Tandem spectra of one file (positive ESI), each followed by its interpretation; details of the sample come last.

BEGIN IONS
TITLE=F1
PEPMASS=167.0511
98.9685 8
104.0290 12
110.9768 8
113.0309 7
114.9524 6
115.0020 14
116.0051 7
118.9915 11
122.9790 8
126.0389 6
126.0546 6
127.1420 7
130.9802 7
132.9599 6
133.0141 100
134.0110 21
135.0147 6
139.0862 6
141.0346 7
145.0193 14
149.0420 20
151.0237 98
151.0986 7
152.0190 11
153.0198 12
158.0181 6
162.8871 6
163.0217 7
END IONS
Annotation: Precursor loses H2O to 149.0420. Formula: undetermined. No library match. RT = 0.5 min

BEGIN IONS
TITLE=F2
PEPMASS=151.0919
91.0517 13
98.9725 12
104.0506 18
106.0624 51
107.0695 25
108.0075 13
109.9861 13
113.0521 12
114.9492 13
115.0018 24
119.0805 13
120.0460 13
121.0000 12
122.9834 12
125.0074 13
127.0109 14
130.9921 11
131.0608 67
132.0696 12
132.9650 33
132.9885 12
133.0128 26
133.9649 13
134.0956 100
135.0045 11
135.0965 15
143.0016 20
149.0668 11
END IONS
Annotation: Formula: undetermined. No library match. RT = 0.5 min

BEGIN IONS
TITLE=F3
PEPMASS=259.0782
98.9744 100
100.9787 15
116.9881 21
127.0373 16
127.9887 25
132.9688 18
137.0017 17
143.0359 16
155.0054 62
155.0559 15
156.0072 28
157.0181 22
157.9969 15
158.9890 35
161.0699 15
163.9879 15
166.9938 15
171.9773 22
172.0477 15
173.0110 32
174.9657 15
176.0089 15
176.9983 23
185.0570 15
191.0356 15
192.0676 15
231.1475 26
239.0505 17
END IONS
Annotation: Precursor loses C5H8O4 to 127.0373. Formula: undetermined. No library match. RT = 0.6 min

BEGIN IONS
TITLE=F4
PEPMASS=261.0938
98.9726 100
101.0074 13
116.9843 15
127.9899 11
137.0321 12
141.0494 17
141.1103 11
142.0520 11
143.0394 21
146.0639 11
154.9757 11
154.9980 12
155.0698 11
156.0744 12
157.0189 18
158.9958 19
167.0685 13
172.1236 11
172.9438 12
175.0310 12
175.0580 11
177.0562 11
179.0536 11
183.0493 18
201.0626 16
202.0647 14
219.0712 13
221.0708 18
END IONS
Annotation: Precursor loses C6H6 to 183.0493. Formula: undetermined. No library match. RT = 0.6 min

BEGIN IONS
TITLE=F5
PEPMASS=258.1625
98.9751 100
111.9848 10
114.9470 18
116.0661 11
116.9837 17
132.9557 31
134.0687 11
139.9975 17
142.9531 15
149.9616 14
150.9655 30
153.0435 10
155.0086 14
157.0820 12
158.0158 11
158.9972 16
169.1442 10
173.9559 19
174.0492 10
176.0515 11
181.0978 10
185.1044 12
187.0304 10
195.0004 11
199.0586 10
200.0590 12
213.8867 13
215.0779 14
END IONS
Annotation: Formula: undetermined. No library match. RT = 1.0 min

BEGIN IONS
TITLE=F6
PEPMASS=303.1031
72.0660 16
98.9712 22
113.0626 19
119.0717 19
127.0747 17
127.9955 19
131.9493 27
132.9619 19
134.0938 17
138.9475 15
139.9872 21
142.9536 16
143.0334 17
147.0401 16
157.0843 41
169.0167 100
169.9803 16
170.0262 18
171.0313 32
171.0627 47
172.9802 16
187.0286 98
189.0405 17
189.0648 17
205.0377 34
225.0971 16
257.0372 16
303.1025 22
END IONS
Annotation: Precursor loses C5H8O4 to 171.0627, C6H8O6 to 127.0747. Formula: undetermined. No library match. RT = 1.2 min

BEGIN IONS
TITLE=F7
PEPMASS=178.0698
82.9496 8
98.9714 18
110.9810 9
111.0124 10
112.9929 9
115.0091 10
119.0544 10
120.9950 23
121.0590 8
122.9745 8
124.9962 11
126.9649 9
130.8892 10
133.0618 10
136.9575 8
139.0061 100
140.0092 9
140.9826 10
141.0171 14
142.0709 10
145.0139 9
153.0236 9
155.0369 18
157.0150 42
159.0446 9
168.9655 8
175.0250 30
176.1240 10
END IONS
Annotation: Ion formula probably C6H12NO5+. Much of the strong signal is not assigned to this ion. RT = 1.3 min

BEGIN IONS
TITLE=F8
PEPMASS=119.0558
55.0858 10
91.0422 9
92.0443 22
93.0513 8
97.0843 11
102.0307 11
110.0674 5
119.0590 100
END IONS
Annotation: Precursor loses NH3 to 102.0307, HCN to 92.0443. Formula: undetermined. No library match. RT = 2.2 min

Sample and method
MS platform: impact
Preparation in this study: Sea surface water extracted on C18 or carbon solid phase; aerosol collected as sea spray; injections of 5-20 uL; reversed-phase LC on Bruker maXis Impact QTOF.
Material: sea spray aerosol
Extract: aerosol headspace collection
Method: injection 10 uL
Study: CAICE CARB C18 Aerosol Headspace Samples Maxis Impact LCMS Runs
Keywords: CAICE
